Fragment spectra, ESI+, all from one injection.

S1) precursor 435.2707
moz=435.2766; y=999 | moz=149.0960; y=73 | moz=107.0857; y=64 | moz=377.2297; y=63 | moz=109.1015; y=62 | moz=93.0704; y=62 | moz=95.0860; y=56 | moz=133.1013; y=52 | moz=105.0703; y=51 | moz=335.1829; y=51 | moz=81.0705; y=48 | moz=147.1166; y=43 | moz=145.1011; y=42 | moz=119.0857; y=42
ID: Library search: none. Formula candidates: C20H39N2O8+ 0.15. By mass alone: 149.0960 C10H13O+, 109.1015 C8H13+, 107.0857 C8H11+. tR 220 s.

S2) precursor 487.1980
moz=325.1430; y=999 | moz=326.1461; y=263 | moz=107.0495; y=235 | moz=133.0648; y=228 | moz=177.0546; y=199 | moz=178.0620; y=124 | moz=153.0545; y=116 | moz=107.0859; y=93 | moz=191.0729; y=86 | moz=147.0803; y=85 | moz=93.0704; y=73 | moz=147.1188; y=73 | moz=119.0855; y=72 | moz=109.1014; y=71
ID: Ion formula probably C26H31O9+. This scan alone may not settle the call. Estimated probability 0.68. tR 223 s.

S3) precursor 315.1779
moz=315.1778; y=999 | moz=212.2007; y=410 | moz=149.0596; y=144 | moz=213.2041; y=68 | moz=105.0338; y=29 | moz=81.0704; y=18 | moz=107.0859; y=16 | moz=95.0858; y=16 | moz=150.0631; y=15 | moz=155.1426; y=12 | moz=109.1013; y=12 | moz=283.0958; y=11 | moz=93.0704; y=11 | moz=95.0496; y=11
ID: Composition C14H28NaO6+; not identified further. This ion alone may not settle the call. tR 228 s.

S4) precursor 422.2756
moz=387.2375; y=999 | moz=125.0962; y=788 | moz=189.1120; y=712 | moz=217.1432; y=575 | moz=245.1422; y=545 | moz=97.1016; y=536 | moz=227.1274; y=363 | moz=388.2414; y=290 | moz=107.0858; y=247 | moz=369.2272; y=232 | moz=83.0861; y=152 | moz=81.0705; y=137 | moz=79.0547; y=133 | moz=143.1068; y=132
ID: Ion formula probably C20H40NO8+. tR 231 s.

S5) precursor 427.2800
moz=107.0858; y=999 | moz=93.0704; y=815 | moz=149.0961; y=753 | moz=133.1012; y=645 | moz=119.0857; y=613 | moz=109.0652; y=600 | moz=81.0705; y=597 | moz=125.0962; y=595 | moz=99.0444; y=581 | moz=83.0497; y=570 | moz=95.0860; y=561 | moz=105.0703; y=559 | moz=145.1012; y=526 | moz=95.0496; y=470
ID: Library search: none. No confident formula. By mass alone: 149.0961 C10H13O+, 107.0858 C8H11+, 93.0704 C7H9+. tR 225 s.

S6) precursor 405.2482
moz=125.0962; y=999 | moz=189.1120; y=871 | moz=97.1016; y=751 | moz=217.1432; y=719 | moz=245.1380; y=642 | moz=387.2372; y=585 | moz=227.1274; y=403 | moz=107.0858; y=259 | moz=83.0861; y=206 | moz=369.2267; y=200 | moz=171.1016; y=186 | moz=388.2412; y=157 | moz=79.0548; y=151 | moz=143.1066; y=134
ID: Ion formula probably C20H37O8+. tR 229 s.

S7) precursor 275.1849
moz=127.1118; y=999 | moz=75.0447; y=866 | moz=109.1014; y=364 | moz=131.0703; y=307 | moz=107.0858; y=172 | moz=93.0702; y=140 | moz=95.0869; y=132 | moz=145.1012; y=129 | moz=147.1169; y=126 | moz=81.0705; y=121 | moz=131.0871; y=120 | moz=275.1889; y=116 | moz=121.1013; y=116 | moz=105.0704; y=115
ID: Ion formula probably C14H27O5+. tR 220 s.

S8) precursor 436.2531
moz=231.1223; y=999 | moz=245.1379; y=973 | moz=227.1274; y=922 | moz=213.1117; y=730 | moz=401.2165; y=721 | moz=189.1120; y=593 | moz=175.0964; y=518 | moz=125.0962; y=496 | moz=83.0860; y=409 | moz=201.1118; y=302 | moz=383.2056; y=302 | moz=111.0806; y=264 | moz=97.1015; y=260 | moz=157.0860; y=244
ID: Ion formula probably C20H38NO9+. tR 227 s.

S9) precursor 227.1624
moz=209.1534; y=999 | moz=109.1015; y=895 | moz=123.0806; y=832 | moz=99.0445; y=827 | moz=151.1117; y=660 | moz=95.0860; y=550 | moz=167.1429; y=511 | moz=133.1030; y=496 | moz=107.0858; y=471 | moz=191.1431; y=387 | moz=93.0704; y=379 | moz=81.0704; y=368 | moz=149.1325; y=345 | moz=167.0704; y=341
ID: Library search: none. No confident formula. By mass alone: 167.1429 C11H19O+, 151.1117 C10H15O+, 123.0806 C8H11O+. tR 232 s.

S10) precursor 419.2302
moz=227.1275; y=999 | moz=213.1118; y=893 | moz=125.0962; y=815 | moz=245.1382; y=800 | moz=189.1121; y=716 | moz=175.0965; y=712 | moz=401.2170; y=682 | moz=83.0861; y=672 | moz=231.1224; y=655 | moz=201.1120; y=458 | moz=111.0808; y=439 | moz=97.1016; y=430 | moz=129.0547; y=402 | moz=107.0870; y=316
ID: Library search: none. No confident formula. By mass alone: 125.0962 C8H13O+, 111.0808 C7H11O+, 83.0861 C6H11+. tR 227 s.

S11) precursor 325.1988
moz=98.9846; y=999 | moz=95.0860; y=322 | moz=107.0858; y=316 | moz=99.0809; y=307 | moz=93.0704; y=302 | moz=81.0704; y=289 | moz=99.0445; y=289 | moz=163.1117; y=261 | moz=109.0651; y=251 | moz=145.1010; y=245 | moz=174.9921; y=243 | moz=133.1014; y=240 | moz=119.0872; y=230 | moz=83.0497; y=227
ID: Ion formula probably C18H29O5+. Estimated probability 0.81. tR 231 s.

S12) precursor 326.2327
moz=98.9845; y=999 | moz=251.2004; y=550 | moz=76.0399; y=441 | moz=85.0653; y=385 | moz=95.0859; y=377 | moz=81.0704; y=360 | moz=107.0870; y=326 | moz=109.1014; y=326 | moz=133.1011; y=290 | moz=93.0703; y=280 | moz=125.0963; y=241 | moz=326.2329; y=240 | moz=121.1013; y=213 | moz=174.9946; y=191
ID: Composition C18H32NO4+; not identified further. Estimated probability 0.97. tR 225 s.

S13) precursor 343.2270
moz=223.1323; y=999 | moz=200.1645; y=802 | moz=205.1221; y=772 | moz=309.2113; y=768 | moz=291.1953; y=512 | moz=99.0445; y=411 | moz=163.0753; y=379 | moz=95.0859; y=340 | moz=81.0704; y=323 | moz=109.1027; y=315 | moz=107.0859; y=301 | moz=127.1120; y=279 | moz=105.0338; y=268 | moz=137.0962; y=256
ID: Ion formula probably C22H31O3+. Estimated probability 0.59. tR 220 s.

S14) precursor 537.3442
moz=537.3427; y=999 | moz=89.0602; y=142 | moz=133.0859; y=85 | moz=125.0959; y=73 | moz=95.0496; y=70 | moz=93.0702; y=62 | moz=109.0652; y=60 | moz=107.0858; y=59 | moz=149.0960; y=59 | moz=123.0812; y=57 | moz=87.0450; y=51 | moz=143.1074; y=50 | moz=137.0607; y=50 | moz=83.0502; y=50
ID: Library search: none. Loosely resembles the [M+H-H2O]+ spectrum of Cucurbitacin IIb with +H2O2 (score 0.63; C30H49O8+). No confident formula. By mass alone: 133.0859 C6H13O3+, 125.0959 C8H13O+, 89.0602 C4H9O2+. tR 223 s.

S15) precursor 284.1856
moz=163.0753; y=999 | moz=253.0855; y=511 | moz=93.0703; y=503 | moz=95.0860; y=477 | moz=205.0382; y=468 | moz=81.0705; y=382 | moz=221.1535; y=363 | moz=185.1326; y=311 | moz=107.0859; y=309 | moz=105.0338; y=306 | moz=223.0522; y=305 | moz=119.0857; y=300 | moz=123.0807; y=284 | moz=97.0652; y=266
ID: C15H26NO4+; most likely C15H22O4 as [M+NH4]+. No structure assigned. tR 228 s.

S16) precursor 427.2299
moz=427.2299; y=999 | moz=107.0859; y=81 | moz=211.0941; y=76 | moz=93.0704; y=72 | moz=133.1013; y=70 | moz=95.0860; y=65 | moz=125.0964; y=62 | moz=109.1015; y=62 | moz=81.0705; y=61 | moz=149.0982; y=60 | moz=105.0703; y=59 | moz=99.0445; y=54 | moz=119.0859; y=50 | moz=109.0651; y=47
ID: Ion formula probably C20H36NaO8+. tR 230 s.

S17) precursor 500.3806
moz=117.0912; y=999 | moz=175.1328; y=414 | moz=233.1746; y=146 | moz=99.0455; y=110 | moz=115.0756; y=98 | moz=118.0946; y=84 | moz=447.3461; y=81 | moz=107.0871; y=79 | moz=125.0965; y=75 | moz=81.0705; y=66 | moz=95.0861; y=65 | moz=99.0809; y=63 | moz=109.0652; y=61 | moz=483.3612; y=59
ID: Tentatively PPG (8), CC(O)COC(C)COC(C)COC(C)COC(C)COC(C)COC(C)COC(C)CO or a related isomer (C24H50O9, [M+NH4]+). Estimated probability 0.56. tR 233 s.
Possible structures for C24H50O9 [M+NH4]+ (probability): 22% PPG (8), CC(O)COC(C)COC(C)COC(C)COC(C)COC(C)COC(C)COC(C)CO; 4% CC(O)COC(C)COC(C)COC(C)COCC(C)OCC(C)OCC(C)OCC(C)O; 3% OCCCOCCCOCCCOCCCOCCCOCCCOCCCOCCCO; 71% none of these

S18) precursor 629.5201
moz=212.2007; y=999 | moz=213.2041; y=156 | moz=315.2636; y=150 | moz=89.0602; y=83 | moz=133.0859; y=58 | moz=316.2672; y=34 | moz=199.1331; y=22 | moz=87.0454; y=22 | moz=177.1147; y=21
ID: Ion formula probably C34H69N4O6+. Estimated probability 0.84. tR 221 s.
Possible structures for C17H35N2O3 [2M+H]+ (probability): 30% carboxymethyl-[3-(decanoylamino)propyl]-dimethylazanium, CCCCCCCCCC(=O)NCCC[N+](C)(C)CC(=O)O; 4% CCCCCCCCCC(=O)NCC(C)[N+](C)(C)CC(=O)O; 66% none of these

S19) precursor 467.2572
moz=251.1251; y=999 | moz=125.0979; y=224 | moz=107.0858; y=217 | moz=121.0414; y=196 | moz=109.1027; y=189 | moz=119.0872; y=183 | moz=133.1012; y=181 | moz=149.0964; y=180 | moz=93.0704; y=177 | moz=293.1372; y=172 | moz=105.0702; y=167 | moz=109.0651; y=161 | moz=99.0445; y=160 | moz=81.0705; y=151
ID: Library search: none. No confident formula. By mass alone: 149.0964 C10H13O+, 133.1012 C10H13+, 107.0858 C8H11+. tR 220 s.

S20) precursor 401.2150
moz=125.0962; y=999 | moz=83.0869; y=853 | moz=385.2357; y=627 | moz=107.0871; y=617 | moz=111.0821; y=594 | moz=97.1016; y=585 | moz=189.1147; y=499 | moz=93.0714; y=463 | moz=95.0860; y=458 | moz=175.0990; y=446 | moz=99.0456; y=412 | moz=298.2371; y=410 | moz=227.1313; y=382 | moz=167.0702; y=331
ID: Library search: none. No confident formula. By mass alone: 125.0962 C8H13O+, 97.1016 C7H13+, 95.0860 C7H11+. tR 232 s.

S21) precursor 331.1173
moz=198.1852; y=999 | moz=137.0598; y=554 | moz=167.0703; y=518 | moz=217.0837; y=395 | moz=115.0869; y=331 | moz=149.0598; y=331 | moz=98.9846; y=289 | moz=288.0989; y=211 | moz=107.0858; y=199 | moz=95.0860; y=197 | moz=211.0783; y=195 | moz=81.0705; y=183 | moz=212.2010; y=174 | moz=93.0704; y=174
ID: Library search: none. No confident formula. By mass alone: 115.0869 C5H11N2O+, 107.0858 C8H11+, 95.0860 C7H11+. tR 235 s.

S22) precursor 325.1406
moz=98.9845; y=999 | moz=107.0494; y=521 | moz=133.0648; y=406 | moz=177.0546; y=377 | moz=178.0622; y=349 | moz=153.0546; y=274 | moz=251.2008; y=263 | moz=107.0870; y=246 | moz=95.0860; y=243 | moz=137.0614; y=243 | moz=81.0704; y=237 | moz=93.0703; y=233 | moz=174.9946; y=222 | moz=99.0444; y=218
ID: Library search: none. No confident formula. By mass alone: 153.0546 C8H9O3+, 107.0494 C7H7O+, 95.0860 C7H11+. tR 223 s.

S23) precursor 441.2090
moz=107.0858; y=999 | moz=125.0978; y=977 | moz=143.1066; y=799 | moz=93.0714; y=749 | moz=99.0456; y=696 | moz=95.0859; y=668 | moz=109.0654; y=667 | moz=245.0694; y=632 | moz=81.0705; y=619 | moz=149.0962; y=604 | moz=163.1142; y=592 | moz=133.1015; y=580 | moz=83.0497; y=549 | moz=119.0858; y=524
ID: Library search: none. No confident formula. By mass alone: 143.1066 C8H15O2+, 107.0858 C8H11+, 95.0859 C7H11+. tR 231 s.

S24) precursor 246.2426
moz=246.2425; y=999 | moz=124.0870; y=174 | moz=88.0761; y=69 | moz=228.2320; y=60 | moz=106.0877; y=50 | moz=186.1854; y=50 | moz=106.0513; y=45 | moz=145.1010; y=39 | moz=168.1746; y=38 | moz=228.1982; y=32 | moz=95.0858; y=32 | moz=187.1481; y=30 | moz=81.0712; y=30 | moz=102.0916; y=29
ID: Composition C14H32NO2+; not identified further. tR 223 s.

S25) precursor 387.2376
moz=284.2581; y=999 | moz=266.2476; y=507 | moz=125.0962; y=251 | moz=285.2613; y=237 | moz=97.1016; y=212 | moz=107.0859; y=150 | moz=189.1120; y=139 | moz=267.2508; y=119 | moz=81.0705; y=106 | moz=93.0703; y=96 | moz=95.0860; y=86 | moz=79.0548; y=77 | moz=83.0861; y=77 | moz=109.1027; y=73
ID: Composition C20H35O7+; not identified further. This scan alone may not settle the call. tR 234 s.

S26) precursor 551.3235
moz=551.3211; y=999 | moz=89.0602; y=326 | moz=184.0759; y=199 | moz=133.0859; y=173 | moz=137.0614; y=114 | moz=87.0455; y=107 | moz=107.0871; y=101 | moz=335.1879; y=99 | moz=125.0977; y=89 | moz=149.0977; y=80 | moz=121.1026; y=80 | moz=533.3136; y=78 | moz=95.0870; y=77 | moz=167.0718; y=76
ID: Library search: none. No confident formula. Losses from the precursor: H2O to 533.3136. By mass alone: 133.0859 C6H13O3+, 89.0602 C4H9O2+. tR 221 s.

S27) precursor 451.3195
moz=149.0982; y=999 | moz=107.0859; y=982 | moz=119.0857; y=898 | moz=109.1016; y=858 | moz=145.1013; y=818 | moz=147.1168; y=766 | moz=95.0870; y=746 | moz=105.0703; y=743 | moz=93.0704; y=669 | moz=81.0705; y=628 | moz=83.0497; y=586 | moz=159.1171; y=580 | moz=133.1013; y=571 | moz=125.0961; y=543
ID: Ion formula probably C30H43O3+. This scan alone may not settle the call. Estimated probability 0.82. tR 234 s.

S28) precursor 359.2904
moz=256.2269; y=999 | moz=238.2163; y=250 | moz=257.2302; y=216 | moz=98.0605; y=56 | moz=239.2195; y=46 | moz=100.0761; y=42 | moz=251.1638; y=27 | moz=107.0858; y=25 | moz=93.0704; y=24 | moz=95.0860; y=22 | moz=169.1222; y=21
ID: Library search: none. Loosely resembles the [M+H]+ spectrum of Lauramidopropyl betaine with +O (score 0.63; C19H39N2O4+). Formula candidates: C19H39N2O4+ 0.44. By mass alone: 98.0605 C5H8NO+. tR 229 s.

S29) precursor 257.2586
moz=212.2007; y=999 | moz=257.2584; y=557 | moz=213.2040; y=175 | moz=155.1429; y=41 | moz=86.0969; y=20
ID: Likely N-[3-(dimethylamino)propyl]decanamide, CCCCCCCCCC(=O)NCCCN(C)C (C15H32N2O, [M+H]+). Class: Fatty Acyls. Estimated probability 0.79. tR 224 s.
Possible structures for C15H32N2O [M+H]+ (probability): 79% N-[3-(dimethylamino)propyl]decanamide, CCCCCCCCCC(=O)NCCCN(C)C; 21% none of these

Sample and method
Listed for the study as a whole: Homo sapiens, environmental samples
MS platform: Orbitrap (Q-Exactive)
Study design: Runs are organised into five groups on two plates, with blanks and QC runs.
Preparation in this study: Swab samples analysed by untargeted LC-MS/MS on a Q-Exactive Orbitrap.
Material: swab
